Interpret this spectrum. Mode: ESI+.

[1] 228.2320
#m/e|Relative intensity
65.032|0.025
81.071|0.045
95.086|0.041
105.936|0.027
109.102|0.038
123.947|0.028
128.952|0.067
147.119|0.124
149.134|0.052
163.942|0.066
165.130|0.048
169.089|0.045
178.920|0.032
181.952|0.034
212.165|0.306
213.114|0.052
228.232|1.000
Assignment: Best ion formula, uncertain: C14H30NO+. This scan alone may not settle the call. Eluted at 177 s.

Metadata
Organism: Mus musculus
Acquired on: Q-Exactive
Preparation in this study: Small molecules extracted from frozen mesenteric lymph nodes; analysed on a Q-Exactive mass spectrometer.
Treatment: IHH exposure in chamber
Material: mesenteric lymph node
Latitude and longitude as deposited: 32.84 N, 117.26 W
Medium: high-fat diet
Time: 4 weeks
Genotype: LDLR knockout
Data set: Mouse Mesenteric Lymph Node Metabolites
Keywords: Mouse, Lymph Node
